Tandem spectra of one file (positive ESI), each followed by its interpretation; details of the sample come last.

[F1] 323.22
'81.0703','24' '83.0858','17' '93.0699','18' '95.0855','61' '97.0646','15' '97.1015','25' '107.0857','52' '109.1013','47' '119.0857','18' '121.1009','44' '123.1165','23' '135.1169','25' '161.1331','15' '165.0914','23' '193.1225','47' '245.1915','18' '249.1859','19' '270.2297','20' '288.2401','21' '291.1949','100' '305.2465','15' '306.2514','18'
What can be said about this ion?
Fragments with one fitting formula: 135.1169 C10H15+, 123.1165 C9H15+, 121.1009 C9H13+, 119.0857 C9H11+, 109.1013 C8H13+, 107.0857 C8H11+, 97.1015 C7H13+, 95.0855 C7H11+, 93.0699 C7H9+, 83.0858 C6H11+, 81.0703 C6H9+. tR 10.8 min.

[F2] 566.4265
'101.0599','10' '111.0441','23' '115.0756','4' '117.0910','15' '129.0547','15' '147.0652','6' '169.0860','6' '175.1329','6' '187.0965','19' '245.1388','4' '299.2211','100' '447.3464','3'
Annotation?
Fragments with one fitting formula: 129.0547 C6H9O3+, 117.0910 C6H13O2+, 111.0441 C6H7O2+, 101.0599 C5H9O2+. tR 11.0 min.

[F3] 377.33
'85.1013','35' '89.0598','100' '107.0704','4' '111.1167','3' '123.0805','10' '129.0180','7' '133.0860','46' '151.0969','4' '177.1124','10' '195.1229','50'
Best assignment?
Fragments with one fitting formula: 133.0860 C6H13O3+, 123.0805 C8H11O+, 89.0598 C4H9O2+, 85.1013 C6H13+. tR 10.9 min.

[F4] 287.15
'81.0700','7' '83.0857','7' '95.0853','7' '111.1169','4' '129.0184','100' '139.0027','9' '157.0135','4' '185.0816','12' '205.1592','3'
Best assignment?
Fragments with one fitting formula: 95.0853 C7H11+, 83.0857 C6H11+, 81.0700 C6H9+. tR 10.8 min.

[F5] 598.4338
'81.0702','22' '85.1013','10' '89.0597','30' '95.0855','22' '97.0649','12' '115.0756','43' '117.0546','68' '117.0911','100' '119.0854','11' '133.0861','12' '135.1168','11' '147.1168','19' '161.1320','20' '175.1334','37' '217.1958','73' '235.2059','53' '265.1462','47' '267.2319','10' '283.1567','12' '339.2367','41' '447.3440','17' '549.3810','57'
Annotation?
Fragments with one fitting formula: 161.1320 C12H17+, 147.1168 C11H15+, 135.1168 C10H15+, 133.0861 C6H13O3+, 119.0854 C9H11+, 117.0911 C6H13O2+, 117.0546 C5H9O3+, 115.0756 C6H11O2+, 97.0649 C6H9O+, 95.0855 C7H11+, 89.0597 C4H9O2+, 85.1013 C6H13+, 81.0702 C6H9+. tR 11.0 min.

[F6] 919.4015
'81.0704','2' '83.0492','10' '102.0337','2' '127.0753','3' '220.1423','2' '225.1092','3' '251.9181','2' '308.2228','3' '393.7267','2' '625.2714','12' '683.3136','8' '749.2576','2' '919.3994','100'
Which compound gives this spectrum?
Fragments with one fitting formula: 102.0337 C7H4N+, 83.0492 C5H7O+, 81.0704 C6H9+. tR 10.8 min.

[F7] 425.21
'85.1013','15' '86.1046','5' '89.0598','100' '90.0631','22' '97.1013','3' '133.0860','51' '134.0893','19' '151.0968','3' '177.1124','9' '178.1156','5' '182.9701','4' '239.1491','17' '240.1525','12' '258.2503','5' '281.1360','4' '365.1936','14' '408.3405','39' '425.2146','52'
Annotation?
Fragments with one fitting formula: 133.0860 C6H13O3+, 89.0598 C4H9O2+, 85.1013 C6H13+. tR 10.9 min.

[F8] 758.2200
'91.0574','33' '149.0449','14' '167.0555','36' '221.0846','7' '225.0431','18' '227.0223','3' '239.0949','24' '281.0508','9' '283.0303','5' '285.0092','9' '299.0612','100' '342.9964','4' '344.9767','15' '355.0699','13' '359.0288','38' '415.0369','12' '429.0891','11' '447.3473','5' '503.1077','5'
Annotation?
Likely siloxane background ion. Estimated probability 0.95. tR 11.0 min.

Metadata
Source given for the study: environmental samples
Acquired on: Q Exactive
Preparation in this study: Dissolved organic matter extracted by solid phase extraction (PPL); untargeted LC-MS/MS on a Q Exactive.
Extract: solid phase extraction PPL
Setting: coral reef incubation experiment
Material: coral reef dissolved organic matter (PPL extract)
Title: Coral reef DOM - REACTOME Hawaii 2017
Tags: Coral, Incubation, Marine DOM
Accession: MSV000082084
